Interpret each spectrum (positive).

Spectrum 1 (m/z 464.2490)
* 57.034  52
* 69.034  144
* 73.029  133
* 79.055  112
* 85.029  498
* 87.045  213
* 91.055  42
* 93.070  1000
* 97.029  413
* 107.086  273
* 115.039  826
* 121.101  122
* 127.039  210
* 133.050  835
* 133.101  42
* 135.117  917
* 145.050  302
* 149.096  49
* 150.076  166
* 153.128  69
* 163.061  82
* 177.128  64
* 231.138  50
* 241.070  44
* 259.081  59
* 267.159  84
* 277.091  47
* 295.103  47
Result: [M+NH4]+ of C21H34O10; a weak lead is CC1(C)C2C=C(COC3OC(COC4OCC(O)(CO)C4O)C(O)C(O)C3O)CC1C2 or something close to it. Confidence 0.51. RT = 5.3 min.
Assigned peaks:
295.103 = C11H19O9+
277.091 = C11H17O8+
267.159 = C15H23O4+
259.081 = C11H15O7+
241.070 = C11H13O6+
231.138 = C15H19O2+
177.128 = C12H17O+
163.061 = C6H11O5+
153.128 = C10H17O+
150.076 = C5H12NO4+
149.096 = C10H13O+
145.050 = C6H9O4+
135.117 = C10H15+
133.101 = C10H13+
133.050 = C5H9O4+
127.039 = C6H7O3+
121.101 = C9H13+
115.039 = C5H7O3+
107.086 = C8H11+
97.029 = C5H5O2+
93.070 = C7H9+
91.055 = C7H7+
87.045 = C4H7O2+
85.029 = C4H5O2+
79.055 = C6H7+
73.029 = C3H5O2+
69.034 = C4H5O+
57.034 = C3H5O+
Ranked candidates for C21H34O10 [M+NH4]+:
CC1(C)C2CC=C(COC3OC(COC4OCC(O)(CO)C4O)C(O)C(O)C3O)C1C2 (7%)
CC1(C)C2CC=C(COC3OC(COC4OC(CO)C(O)C4O)C(O)C(O)C3O)C1C2 (6%)
CC1(C)C2C=C(COC3OC(COC4OCC(O)(CO)C4O)C(O)C(O)C3O)CC1C2 (6%)
CC1(C)C2CC=C(COC3OC(COC4OCC(O)C(O)C4O)C(O)C(O)C3O)C1C2 (5%)
not listed (76%)

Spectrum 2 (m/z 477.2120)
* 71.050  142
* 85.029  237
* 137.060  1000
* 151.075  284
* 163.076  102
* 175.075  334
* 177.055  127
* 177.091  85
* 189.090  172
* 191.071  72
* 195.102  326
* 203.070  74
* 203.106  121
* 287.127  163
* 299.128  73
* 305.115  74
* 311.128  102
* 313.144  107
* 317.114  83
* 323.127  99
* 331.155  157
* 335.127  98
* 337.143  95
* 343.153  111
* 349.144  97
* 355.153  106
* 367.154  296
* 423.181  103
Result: Ion C25H33O9+, likely [M+H]+ of C25H32O9; structure open. Confidence 0.85. RT = 5.2 min.
Assigned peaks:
423.181 = C25H27O6+ loss of 3 H2O
367.154 = C22H23O5+
355.153 = C21H23O5+
349.144 = C22H21O4+
343.153 = C20H23O5+
331.155 = C19H23O5+
313.144 = C19H21O4+
311.128 = C19H19O4+
299.128 = C18H19O4+
287.127 = C17H19O4+
203.106 = C13H15O2+
203.070 = C12H11O3+
195.102 = C11H15O3+
191.071 = C11H11O3+
189.090 = C12H13O2+
177.091 = C11H13O2+
177.055 = C10H9O3+
175.075 = C11H11O2+
163.076 = C10H11O2+
151.075 = C9H11O2+
137.060 = C8H9O2+
85.029 = C4H5O2+
71.050 = C4H7O+

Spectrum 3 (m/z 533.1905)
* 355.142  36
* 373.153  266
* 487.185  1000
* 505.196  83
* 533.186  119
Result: Ion formula probably C25H32NaO11+. The selected precursor is its M+2 isotope peak. RT = 5.2 min

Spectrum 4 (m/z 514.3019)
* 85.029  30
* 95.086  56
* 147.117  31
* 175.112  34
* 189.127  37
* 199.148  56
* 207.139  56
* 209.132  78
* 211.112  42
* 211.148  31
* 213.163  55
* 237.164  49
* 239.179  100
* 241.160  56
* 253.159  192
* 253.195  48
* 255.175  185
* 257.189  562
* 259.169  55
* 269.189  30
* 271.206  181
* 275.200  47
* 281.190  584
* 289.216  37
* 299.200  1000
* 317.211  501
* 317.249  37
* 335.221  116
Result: Ion C26H44NO9+, likely [M+NH4]+ of C26H40O9; structure open. Confidence 0.97. RT = 5.5 min.
Assigned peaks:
335.221 = C20H31O4+
317.211 = C20H29O3+
281.190 = C20H25O+
275.200 = C18H27O2+
271.206 = C19H27O+
259.169 = C17H23O2+
257.189 = C18H25O+
255.175 = C18H23O+
253.195 = C19H25+
253.159 = C18H21O+
241.160 = C17H21O+
239.179 = C18H23+
237.164 = C18H21+
213.163 = C16H21+
211.112 = C15H15O+
209.132 = C16H17+
199.148 = C15H19+
95.086 = C7H11+

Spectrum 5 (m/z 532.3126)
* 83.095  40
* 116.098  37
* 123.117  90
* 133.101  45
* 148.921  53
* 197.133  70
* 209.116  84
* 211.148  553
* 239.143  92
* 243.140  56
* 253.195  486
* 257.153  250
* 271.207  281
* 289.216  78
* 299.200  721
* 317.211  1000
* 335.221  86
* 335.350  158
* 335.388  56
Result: Ion C26H46NO10+, likely [M+NH4]+ of C26H42O10; structure open. Much of the strong signal is not assigned to this ion. RT = 5.6 min

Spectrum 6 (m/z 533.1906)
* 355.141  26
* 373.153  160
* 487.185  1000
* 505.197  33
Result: Mass differences fit CH2O2 to 487.185. Tentative formulas, best first: C29H29N2O8+ (100% of fragment height); C20H37O14S+ (100% of fragment height). RT = 5.2 min

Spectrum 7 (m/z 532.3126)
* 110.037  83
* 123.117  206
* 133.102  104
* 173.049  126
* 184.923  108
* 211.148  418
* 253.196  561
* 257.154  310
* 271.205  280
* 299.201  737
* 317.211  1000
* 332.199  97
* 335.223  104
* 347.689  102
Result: Ion C26H46NO10+, likely [M+NH4]+ of C26H42O10; structure open. RT = 5.6 min

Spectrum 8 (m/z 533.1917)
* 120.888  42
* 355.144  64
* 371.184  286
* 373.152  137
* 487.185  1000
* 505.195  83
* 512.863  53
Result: Mass differences fit CH2O2 to 487.185. Tentative formulas, best first: C29H29N2O8+ (85% of fragment height). The first would be C29H28N2O8 as [M+H]+. Assuming C29H29N2O8+: fragment formulas: 505.195 C28H29N2O7+, 487.185 C28H27N2O6+, 355.144 C23H19N2O2+. RT = 5.3 min

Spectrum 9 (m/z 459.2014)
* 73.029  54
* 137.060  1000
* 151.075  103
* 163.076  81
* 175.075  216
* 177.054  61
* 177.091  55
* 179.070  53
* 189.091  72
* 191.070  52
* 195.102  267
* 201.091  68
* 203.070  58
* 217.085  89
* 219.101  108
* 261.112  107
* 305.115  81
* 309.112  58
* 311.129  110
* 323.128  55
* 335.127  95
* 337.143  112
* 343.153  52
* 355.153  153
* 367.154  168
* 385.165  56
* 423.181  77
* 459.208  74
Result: Ion formula probably C25H31O8+. Confidence 0.86. RT = 5.2 min.
Assigned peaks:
423.181 = C25H27O6+ loss of 2 H2O
385.165 = C22H25O6+ loss of C3H6O2
367.154 = C22H23O5+ loss of C3H8O3
355.153 = C21H23O5+
343.153 = C20H23O5+
337.143 = C21H21O4+
323.128 = C20H19O4+
311.129 = C19H19O4+
309.112 = C19H17O4+
261.112 = C15H17O4+
219.101 = C13H15O3+
217.085 = C13H13O3+
203.070 = C12H11O3+
201.091 = C13H13O2+
195.102 = C11H15O3+
191.070 = C11H11O3+
189.091 = C12H13O2+
179.070 = C10H11O3+
177.091 = C11H13O2+
177.054 = C10H9O3+
175.075 = C11H11O2+
163.076 = C10H11O2+
151.075 = C9H11O2+
137.060 = C8H9O2+
73.029 = C3H5O2+

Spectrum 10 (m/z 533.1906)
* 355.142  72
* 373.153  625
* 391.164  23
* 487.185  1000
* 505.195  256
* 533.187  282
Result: Mass differences fit CO to 505.195, CH2O2 to 487.185. Tentative formulas, best first: C29H29N2O8+ (96% of fragment height). RT = 5.2 min

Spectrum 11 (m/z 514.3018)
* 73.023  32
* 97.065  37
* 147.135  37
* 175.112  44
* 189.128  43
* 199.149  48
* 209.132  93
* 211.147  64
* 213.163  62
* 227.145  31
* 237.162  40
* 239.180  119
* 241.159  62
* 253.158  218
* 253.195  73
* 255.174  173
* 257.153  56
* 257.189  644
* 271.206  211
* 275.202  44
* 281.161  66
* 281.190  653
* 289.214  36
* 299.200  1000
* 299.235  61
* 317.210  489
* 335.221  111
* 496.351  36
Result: Ion C26H44NO9+, likely [M+NH4]+ of C26H40O9; structure open. Confidence 0.97. RT = 5.5 min.
Assigned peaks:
335.221 = C20H31O4+
317.210 = C20H29O3+
281.190 = C20H25O+
281.161 = C12H25O7+
275.202 = C18H27O2+
271.206 = C19H27O+
257.189 = C18H25O+
257.153 = C17H21O2+
255.174 = C18H23O+
253.195 = C19H25+
253.158 = C18H21O+
241.159 = C17H21O+
239.180 = C18H23+
209.132 = C16H17+
199.149 = C15H19+
189.128 = C13H17O+
175.112 = C12H15O+

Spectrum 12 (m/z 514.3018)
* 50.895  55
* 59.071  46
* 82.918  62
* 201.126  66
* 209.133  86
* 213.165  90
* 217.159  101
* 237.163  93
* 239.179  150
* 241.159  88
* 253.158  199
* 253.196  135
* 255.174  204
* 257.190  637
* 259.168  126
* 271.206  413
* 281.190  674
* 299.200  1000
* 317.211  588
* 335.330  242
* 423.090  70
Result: Ion C26H44NO9+, likely [M+NH4]+ of C26H40O9; structure open. Confidence 0.96. RT = 5.6 min.
Assigned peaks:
335.330 = C23H43O+
317.211 = C20H29O3+
281.190 = C20H25O+
271.206 = C19H27O+
259.168 = C17H23O2+
257.190 = C18H25O+
255.174 = C18H23O+
253.196 = C19H25+
253.158 = C18H21O+
241.159 = C17H21O+
239.179 = C18H23+
237.163 = C18H21+
217.159 = C15H21O+
213.165 = C16H21+
209.133 = C16H17+

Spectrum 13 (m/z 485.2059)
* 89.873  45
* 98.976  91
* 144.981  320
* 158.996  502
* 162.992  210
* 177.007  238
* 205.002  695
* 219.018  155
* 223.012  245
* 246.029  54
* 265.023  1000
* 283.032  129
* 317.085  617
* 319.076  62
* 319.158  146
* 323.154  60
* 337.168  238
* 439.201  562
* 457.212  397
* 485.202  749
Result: Mass differences fit CO to 457.212, CH2O2 to 439.201. RT = 5.4 min

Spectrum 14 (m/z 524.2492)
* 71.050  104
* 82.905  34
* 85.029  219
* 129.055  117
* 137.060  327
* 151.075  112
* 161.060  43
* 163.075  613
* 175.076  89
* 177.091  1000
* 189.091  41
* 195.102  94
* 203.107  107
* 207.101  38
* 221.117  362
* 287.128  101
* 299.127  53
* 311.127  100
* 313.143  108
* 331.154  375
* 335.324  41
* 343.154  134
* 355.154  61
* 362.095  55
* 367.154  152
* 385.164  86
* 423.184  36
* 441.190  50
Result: [M+NH4]+ of C26H34O10; probably Icariside E4, COc1cc(C2Oc3c(OC)cc(CCCO)cc3C2CO)ccc1OC1OC(C)C(O)C(O)C1O or a near isomer. Confidence 0.80. RT = 5.2 min.
Assigned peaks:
441.190 = C25H29O7+ loss of CH9NO3
343.154 = C20H23O5+
331.154 = C19H23O5+
313.143 = C19H21O4+
299.127 = C18H19O4+
287.128 = C17H19O4+
221.117 = C13H17O3+
203.107 = C13H15O2+
195.102 = C11H15O3+
189.091 = C12H13O2+
177.091 = C11H13O2+
175.076 = C11H11O2+
163.075 = C10H11O2+
161.060 = C10H9O2+
151.075 = C9H11O2+
137.060 = C8H9O2+
129.055 = C6H9O3+
85.029 = C4H5O2+
71.050 = C4H7O+
Ranked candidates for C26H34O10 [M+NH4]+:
Icariside E4, COc1cc(C2Oc3c(OC)cc(CCCO)cc3C2CO)ccc1OC1OC(C)C(O)C(O)C1O (24%)
Dihydrodehydrodiconiferyl alcohol 9-O-, COc1cc(C2Oc3c(OC)cc(CCCO)cc3C2COC2OC(C)C(O)C(O)C2O)ccc1O (10%)
COc1ccc(C2Oc3c(OC)cc(CCCO)cc3C2COC2OC(C)C(O)C(O)C2O)cc1O (7%)
not listed (59%)

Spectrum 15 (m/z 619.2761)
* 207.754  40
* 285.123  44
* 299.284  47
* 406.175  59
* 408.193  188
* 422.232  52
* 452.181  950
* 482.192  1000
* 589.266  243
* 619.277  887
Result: Ion C33H39N4O8+, likely [M+H]+ of C33H38N4O8; structure open. Confidence 0.75. RT = 5.2 min.
Assigned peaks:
619.277 = C33H39N4O8+ precursor
589.266 = C32H37N4O7+ loss of CH2O
482.192 = C25H28N3O7+
452.181 = C24H26N3O6+
408.193 = C23H26N3O4+
406.175 = C23H24N3O4+
285.123 = C16H17N2O3+

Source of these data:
Sample origin: Pinus strobus
Instrument: Orbitrap Fusion
Setting: botanical garden, adult live plants
Material: leaf
Dataset: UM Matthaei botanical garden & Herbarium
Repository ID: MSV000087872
